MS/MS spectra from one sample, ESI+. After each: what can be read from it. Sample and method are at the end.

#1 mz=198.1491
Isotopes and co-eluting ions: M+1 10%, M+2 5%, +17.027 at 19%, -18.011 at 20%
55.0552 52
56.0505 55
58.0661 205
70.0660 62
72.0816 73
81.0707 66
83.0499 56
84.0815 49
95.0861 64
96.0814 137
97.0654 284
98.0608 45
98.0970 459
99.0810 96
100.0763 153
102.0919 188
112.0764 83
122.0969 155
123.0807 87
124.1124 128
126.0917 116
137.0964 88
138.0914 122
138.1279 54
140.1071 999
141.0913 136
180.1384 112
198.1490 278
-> Ion C11H20NO2+, likely [M+H]+ of C11H19NO2; structure open. Estimated probability 0.71. RT 513 s. Energy setting: 40.
Peaks: 55.0552: C4H7+ | 56.0505: C3H6N+ | 58.0661: C3H8N+ | 70.0660: C4H8N+ | 72.0816: C4H10N+ | 81.0707: C6H9+ | 83.0499: C5H7O+ | 84.0815: C5H10N+ | 95.0861: C7H11+ | 96.0814: C6H10N+ | 97.0654: C6H9O+ | 98.0608: C5H8NO+ | 98.0970: C6H12N+ | 99.0810: C6H11O+ (C5H9NO lost) | 100.0763: C5H10NO+ (C6H10O lost) | 102.0919: C5H12NO+ (C6H8O lost) | 112.0764: C6H10NO+ (C5H10O lost) | 123.0807: C8H11O+ (C3H9NO lost) | 124.1124: C8H14N+ (C3H6O2 lost) | 126.0917: C7H12NO+ (C4H8O lost) | 137.0964: C9H13O+ (C2H7NO lost) | 138.0914: C8H12NO+ (C3H8O lost) | 138.1279: C9H16N+ (C2H4O2 lost) | 140.1071: C8H14NO+ (C3H6O lost) | 141.0913: C8H13O2+ (C3H7N lost) | 180.1384: C11H18NO+ (H2O lost) | 198.1490: precursor

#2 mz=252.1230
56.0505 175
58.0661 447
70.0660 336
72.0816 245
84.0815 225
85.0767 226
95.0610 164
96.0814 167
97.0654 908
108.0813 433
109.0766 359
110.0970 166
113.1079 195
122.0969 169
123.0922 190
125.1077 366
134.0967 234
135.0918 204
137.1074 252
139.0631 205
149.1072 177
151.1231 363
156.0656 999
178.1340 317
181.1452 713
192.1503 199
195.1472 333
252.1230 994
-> Tentative composition C13H18NO4+. This spectrum alone may not be enough to confirm it. Estimated probability 0.65. The spectrum may be mixed. RT 520 s. Energy setting: 40.
Peaks: 56.0505: C3H6N+ | 58.0661: C3H8N+ | 70.0660: C4H8N+ | 72.0816: C4H10N+ | 84.0815: C5H10N+ | 96.0814: C6H10N+ | 97.0654: C6H9O+ | 108.0813: C7H10N+ | 110.0970: C7H12N+ | 139.0631: C7H9NO2+• | 156.0656: C7H10NO3+ (C6H8O lost) | 252.1230: precursor

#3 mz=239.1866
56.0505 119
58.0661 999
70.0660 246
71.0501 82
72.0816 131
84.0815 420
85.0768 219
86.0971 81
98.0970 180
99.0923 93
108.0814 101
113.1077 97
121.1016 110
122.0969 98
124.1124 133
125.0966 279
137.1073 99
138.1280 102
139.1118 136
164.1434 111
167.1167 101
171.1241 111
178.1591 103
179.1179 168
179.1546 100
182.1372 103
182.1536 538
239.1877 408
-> Tentative composition C12H23N4O+. This ion alone may not settle the call. Estimated probability 0.68. The spectrum may be mixed. RT 516 s. Energy setting: 40.
Peaks: 56.0505: C3H6N+ | 58.0661: C3H8N+ | 70.0660: C4H8N+ | 71.0501: C4H7O+ | 72.0816: C4H10N+ | 84.0815: C5H10N+ | 85.0768: C4H9N2+ | 86.0971: C5H12N+ | 98.0970: C6H12N+ | 99.0923: C5H11N2+ | 108.0814: C7H10N+ | 113.1077: C6H13N2+ | 121.1016: C9H13+ | 124.1124: C8H14N+ | 125.0966: C8H13O+ | 137.1073: C8H13N2+ | 138.1280: C9H16N+ | 139.1118: C9H15O+ | 164.1434: C11H18N+ (CH5N3O lost) | 171.1241: C7H15N4O+ (C5H8 lost) | 179.1179: C10H15N2O+ (C2H8N2 lost) | 179.1546: C11H19N2+ (CH4N2O lost) | 239.1877: precursor

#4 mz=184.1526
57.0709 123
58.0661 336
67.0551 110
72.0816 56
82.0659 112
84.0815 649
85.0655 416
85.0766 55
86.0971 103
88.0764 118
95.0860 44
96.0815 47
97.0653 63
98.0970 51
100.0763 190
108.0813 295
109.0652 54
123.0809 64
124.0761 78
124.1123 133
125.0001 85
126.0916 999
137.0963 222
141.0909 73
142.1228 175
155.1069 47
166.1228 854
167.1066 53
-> Tentative composition C10H19N2O+. The selected precursor is its M+1 isotope peak. Estimated probability 0.80. The spectrum may be mixed. RT 512 s. Energy setting: 40.

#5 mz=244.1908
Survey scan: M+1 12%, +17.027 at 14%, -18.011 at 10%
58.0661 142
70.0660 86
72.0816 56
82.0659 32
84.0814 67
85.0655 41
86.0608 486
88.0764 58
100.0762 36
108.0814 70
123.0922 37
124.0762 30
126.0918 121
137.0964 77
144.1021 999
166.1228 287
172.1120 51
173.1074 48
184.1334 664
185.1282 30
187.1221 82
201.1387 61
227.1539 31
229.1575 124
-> Tentative composition C13H26NO3+. Estimated probability 0.76. RT 517 s. Energy setting: 40.
Peaks: 58.0661: C3H8N+ | 70.0660: C4H8N+ | 72.0816: C4H10N+ | 84.0814: C5H10N+ | 85.0655: C5H9O+ | 86.0608: C4H8NO+ | 88.0764: C4H10NO+ | 108.0814: C7H10N+ | 126.0918: C7H12NO+ | 144.1021: C7H14NO2+ | 166.1228: C10H16NO+ (C3H10O2 lost) | 184.1334: C10H18NO2+ (C3H8O lost)

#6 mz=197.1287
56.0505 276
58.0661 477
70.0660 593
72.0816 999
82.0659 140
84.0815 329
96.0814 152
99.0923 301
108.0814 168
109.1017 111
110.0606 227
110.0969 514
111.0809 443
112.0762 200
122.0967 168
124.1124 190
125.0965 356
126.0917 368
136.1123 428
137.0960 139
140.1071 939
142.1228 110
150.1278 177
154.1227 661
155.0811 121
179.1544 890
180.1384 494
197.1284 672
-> Tentative composition C10H17N2O2+. Estimated probability 0.70. The spectrum may be mixed. RT 515 s. Energy setting: 40.
Peaks: 56.0505: C3H6N+ | 58.0661: C3H8N+ | 70.0660: C4H8N+ | 72.0816: C4H10N+ | 82.0659: C5H8N+ | 84.0815: C5H10N+ | 96.0814: C6H10N+ | 99.0923: C5H11N2+ (C5H6O2 lost) | 108.0814: C7H10N+ (C3H7NO2 lost) | 109.1017: C8H13+ (C2H4N2O2 lost) | 110.0606: C6H8NO+ (C4H9NO lost) | 110.0969: C7H12N+ (C3H5NO2 lost) | 111.0809: C7H11O+ (C3H6N2O lost) | 112.0762: C6H10NO+ (C4H7NO lost) | 124.1124: C8H14N+ (C2H3NO2 lost) | 125.0965: C8H13O+ (C2H4N2O lost) | 126.0917: C7H12NO+ (C3H5NO lost) | 136.1123: C9H14N+ (CH3NO2 lost) | 137.0960: C9H13O+ (CH4N2O lost) | 140.1071: C8H14NO+ (C2H3NO lost) | 142.1228: C8H16NO+ (C2HNO lost) | 154.1227: C9H16NO+ (HNCO lost) | 197.1284: precursor

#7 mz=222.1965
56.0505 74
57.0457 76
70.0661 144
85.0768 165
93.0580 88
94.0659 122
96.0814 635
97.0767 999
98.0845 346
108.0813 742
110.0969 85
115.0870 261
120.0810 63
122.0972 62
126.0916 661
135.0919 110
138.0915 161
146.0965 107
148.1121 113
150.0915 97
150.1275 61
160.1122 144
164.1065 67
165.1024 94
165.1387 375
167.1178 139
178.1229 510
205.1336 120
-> Tentative composition C13H24N3+. This spectrum alone may not be enough to confirm it. Estimated probability 0.82. The spectrum may be mixed. RT 512 s. Energy setting: 40.
Peaks: 56.0505: C3H6N+ | 57.0457: C2H5N2+ | 70.0661: C4H8N+ | 85.0768: C4H9N2+ | 94.0659: C6H8N+ | 96.0814: C6H10N+ | 97.0767: C5H9N2+ | 108.0813: C7H10N+ | 110.0969: C7H12N+ | 148.1121: C10H14N+ (C3H10N2 lost) | 150.1275: C10H16N+ (C3H8N2 lost) | 165.1387: C10H17N2+ (C3H7N lost)

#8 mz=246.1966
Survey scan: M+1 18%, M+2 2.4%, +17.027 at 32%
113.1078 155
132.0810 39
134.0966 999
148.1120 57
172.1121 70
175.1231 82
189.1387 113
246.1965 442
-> Formula candidates: C15H24N3+ (score 0.67, explains 44%). Top candidate: [M+H]+ of C15H23N3. Under C15H24N3+: fragment formulas: 189.1387 C12H17N2+, 175.1231 C11H15N2+, 172.1121 C12H14N+, 148.1120 C10H14N+, 113.1078 C6H13N2+. RT 513 s. Energy setting: 40.

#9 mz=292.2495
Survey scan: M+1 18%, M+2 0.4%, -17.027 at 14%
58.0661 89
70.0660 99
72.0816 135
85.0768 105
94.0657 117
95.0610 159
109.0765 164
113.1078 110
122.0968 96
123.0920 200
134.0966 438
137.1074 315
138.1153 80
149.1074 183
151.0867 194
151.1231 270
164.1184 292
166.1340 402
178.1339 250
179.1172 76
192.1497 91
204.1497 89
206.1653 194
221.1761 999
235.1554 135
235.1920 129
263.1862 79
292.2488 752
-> By mass alone: 123.0920 C7H11N2+, 113.1078 C6H13N2+, 109.0765 C6H9N2+, 95.0610 C5H7N2+, 85.0768 C4H9N2+, 72.0816 C4H10N+, 70.0660 C4H8N+. RT 513 s. Energy setting: 40.

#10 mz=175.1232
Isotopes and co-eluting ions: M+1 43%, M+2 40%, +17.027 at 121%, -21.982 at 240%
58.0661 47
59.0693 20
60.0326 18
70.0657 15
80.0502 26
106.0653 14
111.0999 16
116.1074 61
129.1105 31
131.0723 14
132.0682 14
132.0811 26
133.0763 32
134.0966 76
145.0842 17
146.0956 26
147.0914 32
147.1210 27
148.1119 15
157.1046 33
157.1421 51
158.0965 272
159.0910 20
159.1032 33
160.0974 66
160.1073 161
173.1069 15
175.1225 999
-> Precursor loses NH3 to 158.0965, C2H4 to 147.0914, C3H6 to 133.0763. By mass alone: 133.0763 C8H9N2+, 132.0811 C9H10N+, 106.0653 C7H8N+, 80.0502 C5H6N+, 70.0657 C4H8N+. RT 519 s. Energy setting: 40.

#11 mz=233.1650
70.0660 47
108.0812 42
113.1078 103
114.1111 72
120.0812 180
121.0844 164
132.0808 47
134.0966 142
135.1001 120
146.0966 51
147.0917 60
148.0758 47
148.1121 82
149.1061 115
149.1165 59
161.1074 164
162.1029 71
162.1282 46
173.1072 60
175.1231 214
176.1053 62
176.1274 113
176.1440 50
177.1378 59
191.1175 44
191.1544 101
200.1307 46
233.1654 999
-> Tentative composition C14H21N2O+. This spectrum alone may not be enough to confirm it. Estimated probability 0.83. The spectrum may be mixed. RT 512 s. Energy setting: 40.
Peaks: 70.0660: C4H8N+ | 108.0812: C7H10N+ | 113.1078: C6H13N2+ | 132.0808: C9H10N+ | 146.0966: C10H12N+ (C4H9NO lost) | 147.0917: C9H11N2+ (C5H10O lost) | 148.0758: C9H10NO+ (C5H11N lost) | 148.1121: C10H14N+ (C4H7NO lost) | 161.1074: C10H13N2+ (C4H8O lost) | 162.1282: C11H16N+ (C3H5NO lost) | 175.1231: C11H15N2+ (C3H6O lost) | 176.1440: C12H18N+ (C2H3NO lost) | 191.1544: C12H19N2+ (C2H2O lost) | 233.1654: precursor

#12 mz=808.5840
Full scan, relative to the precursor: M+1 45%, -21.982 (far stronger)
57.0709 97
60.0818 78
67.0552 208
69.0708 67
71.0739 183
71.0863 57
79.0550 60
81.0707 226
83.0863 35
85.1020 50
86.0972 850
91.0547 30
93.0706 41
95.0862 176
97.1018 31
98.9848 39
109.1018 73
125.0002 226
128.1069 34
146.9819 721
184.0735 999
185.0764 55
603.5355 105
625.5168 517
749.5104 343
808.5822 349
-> Tentative composition C44H84NNaO8P+. Estimated probability 0.52. RT 516 s. Energy setting: 40.
Peaks: 57.0709: C4H9+ | 60.0818: C3H10N+ | 67.0552: C5H7+ | 69.0708: C5H9+ | 71.0863: C5H11+ | 79.0550: C6H7+ | 81.0707: C6H9+ | 85.1020: C6H13+ | 86.0972: C5H12N+ | 93.0706: C7H9+ | 95.0862: C7H11+ | 109.1018: C8H13+ | 146.9819: C2H5NaO4P+ | 603.5355: C37H72NaO4+ | 749.5104: C41H75NaO8P+ (C3H9N lost) | 808.5822: precursor

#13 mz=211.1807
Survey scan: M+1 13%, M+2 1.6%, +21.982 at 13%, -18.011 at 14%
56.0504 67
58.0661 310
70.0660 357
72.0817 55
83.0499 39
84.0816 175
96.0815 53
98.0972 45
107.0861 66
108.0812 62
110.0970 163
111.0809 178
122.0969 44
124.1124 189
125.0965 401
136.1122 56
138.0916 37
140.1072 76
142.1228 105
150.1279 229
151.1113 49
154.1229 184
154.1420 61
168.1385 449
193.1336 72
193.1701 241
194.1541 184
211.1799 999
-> Precursor loses NH3 to 194.1541, H2O to 193.1701. By mass alone: 136.1122 C9H14N+, 125.0965 C8H13O+, 124.1124 C8H14N+, 111.0809 C7H11O+, 110.0970 C7H12N+, 108.0812 C7H10N+, 107.0861 C8H11+, 98.0972 C6H12N+, 96.0815 C6H10N+, 84.0816 C5H10N+, 83.0499 C5H7O+, 72.0817 C4H10N+, 70.0660 C4H8N+. Possible markers: 84.0816 (lysine or pipecolate immonium), 70.0660 (proline immonium). RT 513 s. Energy setting: 40.

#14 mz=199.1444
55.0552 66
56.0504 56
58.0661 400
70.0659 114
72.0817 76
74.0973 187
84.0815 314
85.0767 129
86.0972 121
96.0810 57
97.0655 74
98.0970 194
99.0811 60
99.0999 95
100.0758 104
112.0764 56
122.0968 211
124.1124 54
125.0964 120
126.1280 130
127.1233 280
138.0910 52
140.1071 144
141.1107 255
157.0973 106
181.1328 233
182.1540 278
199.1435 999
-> By mass alone: 127.1233 C7H15N2+, 126.1280 C8H16N+, 125.0964 C8H13O+, 124.1124 C8H14N+, 112.0764 C6H10NO+, 100.0758 C5H10NO+, 99.0811 C6H11O+, 98.0970 C6H12N+, 97.0655 C6H9O+, 96.0810 C6H10N+, 86.0972 C5H12N+, 85.0767 C4H9N2+, 84.0815 C5H10N+, 74.0973 C4H12N+, 72.0817 C4H10N+, 70.0659 C4H8N+. Possible markers: 86.0972 (leucine or isoleucine immonium), 84.0815 (lysine or pipecolate immonium), 70.0659 (proline immonium). The spectrum may be mixed. RT 514 s. Energy setting: 40.

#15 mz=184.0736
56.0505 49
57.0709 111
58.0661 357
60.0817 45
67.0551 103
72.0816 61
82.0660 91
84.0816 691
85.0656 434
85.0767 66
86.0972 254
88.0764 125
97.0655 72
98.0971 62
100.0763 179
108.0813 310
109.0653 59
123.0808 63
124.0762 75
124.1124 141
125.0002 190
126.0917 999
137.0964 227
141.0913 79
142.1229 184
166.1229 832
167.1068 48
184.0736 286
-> The ion is C5H15NO4P+. A better scan would help confirm this. The spectrum may be mixed. RT 522 s. Energy setting: 40.

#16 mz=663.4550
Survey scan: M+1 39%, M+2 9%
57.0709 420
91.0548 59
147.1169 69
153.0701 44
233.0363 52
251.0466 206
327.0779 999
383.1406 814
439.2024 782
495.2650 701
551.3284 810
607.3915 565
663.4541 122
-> Tentative composition C42H64O4P+. This spectrum alone may not be enough to confirm it. RT 523 s. Energy setting: 40.

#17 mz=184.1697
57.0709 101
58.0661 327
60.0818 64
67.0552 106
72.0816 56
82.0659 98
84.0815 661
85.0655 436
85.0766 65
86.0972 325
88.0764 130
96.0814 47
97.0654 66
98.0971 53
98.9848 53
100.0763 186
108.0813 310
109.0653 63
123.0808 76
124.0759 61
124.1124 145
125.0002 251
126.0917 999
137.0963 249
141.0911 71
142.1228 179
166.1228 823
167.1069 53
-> Tentative composition C11H22NO+. This spectrum alone may not be enough to confirm it. Estimated probability 0.68. The spectrum may be mixed. RT 517 s. Energy setting: 40.
Peaks: 57.0709: C4H9+ | 58.0661: C3H8N+ | 60.0818: C3H10N+ | 67.0552: C5H7+ | 72.0816: C4H10N+ | 82.0659: C5H8N+ | 84.0815: C5H10N+ | 85.0655: C5H9O+ (C6H13N lost) | 86.0972: C5H12N+ (C6H10O lost) | 88.0764: C4H10NO+ (C7H12 lost) | 96.0814: C6H10N+ (C5H12O lost) | 97.0654: C6H9O+ (C5H13N lost) | 98.0971: C6H12N+ (C5H10O lost) | 100.0763: C5H10NO+ (C6H12 lost) | 124.1124: C8H14N+ (C3H8O lost) | 126.0917: C7H12NO+ (C4H10 lost) | 142.1228: C8H16NO+ (C3H6 lost)

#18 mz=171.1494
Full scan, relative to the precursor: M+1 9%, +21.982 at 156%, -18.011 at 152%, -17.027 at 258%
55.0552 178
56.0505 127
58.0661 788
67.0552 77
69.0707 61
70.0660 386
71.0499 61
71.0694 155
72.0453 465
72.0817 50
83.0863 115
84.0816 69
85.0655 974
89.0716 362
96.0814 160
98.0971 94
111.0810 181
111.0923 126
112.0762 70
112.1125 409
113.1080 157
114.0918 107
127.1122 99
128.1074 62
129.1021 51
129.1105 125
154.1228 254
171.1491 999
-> Ion C9H19N2O+, likely [M+H]+ of C9H18N2O; structure open. Estimated probability 0.77. RT 518 s. Energy setting: 40.
Peaks: 55.0552: C4H7+ | 56.0505: C3H6N+ | 58.0661: C3H8N+ | 67.0552: C5H7+ | 69.0707: C5H9+ | 70.0660: C4H8N+ | 71.0499: C4H7O+ | 72.0453: C3H6NO+ (C6H13N lost) | 72.0817: C4H10N+ (C5H9NO lost) | 83.0863: C6H11+ (C3H8N2O lost) | 84.0816: C5H10N+ (C4H9NO lost) | 85.0655: C5H9O+ (C4H10N2 lost) | 89.0716: C3H9N2O+ (C6H10 lost) | 96.0814: C6H10N+ (C3H9NO lost) | 98.0971: C6H12N+ (C3H7NO lost) | 111.0810: C7H11O+ (C2H8N2 lost) | 111.0923: C6H11N2+ (C3H8O lost) | 112.0762: C6H10NO+ (C3H9N lost) | 112.1125: C7H14N+ (C2H5NO lost) | 113.1080: C6H13N2+ (C3H6O lost) | 114.0918: C6H12NO+ (C3H7N lost) | 127.1122: C8H15O+ (CH4N2 lost) | 128.1074: C7H14NO+ (C2H5N lost) | 129.1021: C6H13N2O+ (C3H6 lost) | 154.1228: C9H16NO+ (NH3 lost) | 171.1491: precursor

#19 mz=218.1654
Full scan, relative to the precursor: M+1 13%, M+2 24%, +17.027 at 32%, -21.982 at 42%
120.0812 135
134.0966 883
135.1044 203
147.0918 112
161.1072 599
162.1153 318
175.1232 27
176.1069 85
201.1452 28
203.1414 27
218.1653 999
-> Tentative composition C13H20N3+. Estimated probability 0.54. RT 515 s. Energy setting: 40.
Peaks: 147.0918: C9H11N2+ (C4H9N lost) | 161.1072: C10H13N2+ (C3H7N lost) | 162.1153: C10H14N2+• | 218.1653: precursor

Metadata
Sample origin: Mus musculus
Acquired on: Thermo Q Exactive Plus Orbitrap
Genotype: Fgf21 floxed control (wild type)
Treatment: transverse aortic constriction
Time: 8 weeks post-surgery
Material: heart
Method: positive ion mode, reversed phase C18
Data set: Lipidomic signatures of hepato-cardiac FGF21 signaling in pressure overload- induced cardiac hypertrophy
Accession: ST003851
